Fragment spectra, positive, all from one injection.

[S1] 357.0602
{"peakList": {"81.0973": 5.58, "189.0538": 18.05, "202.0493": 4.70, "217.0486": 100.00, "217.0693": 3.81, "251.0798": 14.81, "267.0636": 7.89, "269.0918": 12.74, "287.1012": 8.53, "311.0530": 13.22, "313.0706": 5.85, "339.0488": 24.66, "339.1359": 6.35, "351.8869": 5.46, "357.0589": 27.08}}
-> Likely formula C18H12O8 ([M+H]+, ion C18H13O8+). (p = 0.70). Retention time: 36.5 min.
Peaks: 189.0538: C11H9O3+; 217.0486: C12H9O4+; 267.0636: C16H11O4+; 311.0530: C17H11O6+; 313.0706: C17H13O6+; 339.0488: C18H11O7+; 357.0589: C18H13O8+ (precursor)

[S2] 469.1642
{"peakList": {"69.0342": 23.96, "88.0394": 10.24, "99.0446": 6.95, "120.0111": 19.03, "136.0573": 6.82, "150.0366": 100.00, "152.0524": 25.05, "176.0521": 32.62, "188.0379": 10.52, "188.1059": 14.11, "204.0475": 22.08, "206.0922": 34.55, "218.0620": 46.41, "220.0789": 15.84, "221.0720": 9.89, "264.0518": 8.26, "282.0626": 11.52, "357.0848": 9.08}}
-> Small ions: 99.0446 C5H7O2+, 88.0394 C3H6NO2+, 69.0342 C4H5O+. Retention time: 36.5 min.

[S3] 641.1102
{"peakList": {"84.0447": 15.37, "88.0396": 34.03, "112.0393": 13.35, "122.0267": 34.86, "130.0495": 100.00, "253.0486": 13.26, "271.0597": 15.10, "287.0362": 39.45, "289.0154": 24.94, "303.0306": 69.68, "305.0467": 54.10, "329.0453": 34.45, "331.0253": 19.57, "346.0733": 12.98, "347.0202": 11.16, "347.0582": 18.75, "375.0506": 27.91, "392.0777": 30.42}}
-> Small ions: 130.0495 C5H8NO3+, 112.0393 C5H6NO2+, 88.0396 C3H6NO2+, 84.0447 C4H6NO+. Retention time: 36.5 min.

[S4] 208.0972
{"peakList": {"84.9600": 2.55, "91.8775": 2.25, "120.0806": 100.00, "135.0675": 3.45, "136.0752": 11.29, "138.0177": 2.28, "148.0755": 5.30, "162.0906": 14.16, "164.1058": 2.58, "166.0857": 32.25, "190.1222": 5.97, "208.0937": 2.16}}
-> Likely N-acetylphenylalanine, CC(=O)NC(Cc1ccccc1)C(=O)O or a close isomer (C11H13NO3, [M+H]+). Likely class: Carboxylic acids and derivatives. (p = 0.74). Retention time: 36.7 min.
Peaks: 120.0806: C8H10N+; 136.0752: C8H10NO+; 148.0755: C9H10NO+; 162.0906: C10H12NO+; 166.0857: C9H12NO2+
Structure candidates for C11H13NO3 [M+H]+, most likely first: N-acetylphenylalanine, CC(=O)NC(Cc1ccccc1)C(=O)O 46%; other 54%

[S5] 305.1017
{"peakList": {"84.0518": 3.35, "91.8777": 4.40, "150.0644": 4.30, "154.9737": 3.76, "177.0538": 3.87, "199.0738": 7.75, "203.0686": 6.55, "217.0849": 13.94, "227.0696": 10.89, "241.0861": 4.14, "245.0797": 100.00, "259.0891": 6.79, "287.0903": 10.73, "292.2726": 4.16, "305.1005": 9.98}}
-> Tentative composition C16H17O6+. The call may need more than this one scan. (p = 0.53). Retention time: 36.7 min.
Peaks: 199.0738: C13H11O2+; 203.0686: C12H11O3+; 217.0849: C13H13O3+; 227.0696: C14H11O3+; 241.0861: C15H13O3+; 245.0797: C14H13O4+; 287.0903: C16H15O5+; 305.1005: C16H17O6+ (precursor)

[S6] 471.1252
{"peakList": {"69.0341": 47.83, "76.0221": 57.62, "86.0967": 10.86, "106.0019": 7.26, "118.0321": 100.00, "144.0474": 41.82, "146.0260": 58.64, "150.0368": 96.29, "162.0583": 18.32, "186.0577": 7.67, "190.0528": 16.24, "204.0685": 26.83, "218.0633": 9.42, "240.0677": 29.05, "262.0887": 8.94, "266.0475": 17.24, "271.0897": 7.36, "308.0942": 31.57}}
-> Likely formula C20H26N2O7S2 ([M+H]+, ion C20H27N2O7S2+). (p = 0.80). Retention time: 37.1 min.
Peaks: 69.0341: C4H5O+; 76.0221: C2H6NS+; 86.0967: C5H12N+; 118.0321: C4H8NOS+; 144.0474: C6H10NOS+; 146.0260: C5H8NO2S+; 150.0368: C8H8NS+; 162.0583: C6H12NO2S+; 186.0577: C8H12NO2S+; 190.0528: C7H12NO3S+; 204.0685: C8H14NO3S+; 218.0633: C12H12NOS+; 240.0677: C11H14NO3S+; 262.0887: C14H16NO2S+; 266.0475: C12H12NO4S+; 271.0897: C15H15N2OS+; 308.0942: C15H18NO4S+

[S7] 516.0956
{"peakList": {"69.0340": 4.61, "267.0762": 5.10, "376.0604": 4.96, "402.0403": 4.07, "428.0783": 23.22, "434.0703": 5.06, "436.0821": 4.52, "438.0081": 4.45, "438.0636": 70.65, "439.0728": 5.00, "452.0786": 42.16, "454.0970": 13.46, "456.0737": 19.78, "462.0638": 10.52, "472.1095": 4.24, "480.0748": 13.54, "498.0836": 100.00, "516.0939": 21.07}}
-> Neutral losses: H2O to 498.0836, 2 H2O to 480.0748, C2H4O2 to 456.0737, CH2O2 + H2O to 452.0786. Ranked ion formulas (unconfirmed): C20H22NO15+, score 0.64; C24H22NO10S+, score 0.16. If C20H22NO15+: assigned ions: 498.0836 C20H20NO14+, 480.0748 C20H18NO13+, 472.1095 C19H22NO13+, 462.0638 C20H16NO12+, 456.0737 C18H18NO13+, 454.0970 C19H20NO12+, 438.0636 C18H16NO12+, 434.0703 C19H16NO11+, 69.0340 C4H5O+. Retention time: 37.1 min.

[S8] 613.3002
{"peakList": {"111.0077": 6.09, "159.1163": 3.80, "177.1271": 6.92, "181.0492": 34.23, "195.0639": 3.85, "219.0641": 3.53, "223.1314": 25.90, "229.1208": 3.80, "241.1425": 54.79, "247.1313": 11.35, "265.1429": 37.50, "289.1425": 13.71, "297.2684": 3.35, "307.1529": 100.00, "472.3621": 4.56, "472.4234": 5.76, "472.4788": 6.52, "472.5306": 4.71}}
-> Tentative composition C34H45O10+. (p = 0.51). Retention time: 37.1 min.
Peaks: 111.0077: C5H3O3+; 177.1271: C12H17O+; 181.0492: C9H9O4+; 223.1314: C13H19O3+; 241.1425: C13H21O4+; 247.1313: C15H19O3+; 265.1429: C15H21O4+; 289.1425: C17H21O4+; 307.1529: C17H23O5+

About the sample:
Source: Streptomyces coelicolor
Instrument: Diones UltiMate 3000
Preparation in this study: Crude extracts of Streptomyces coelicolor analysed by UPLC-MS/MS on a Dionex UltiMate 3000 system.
Study: Streptomyces data August 2019
Keywords: Streptomyces
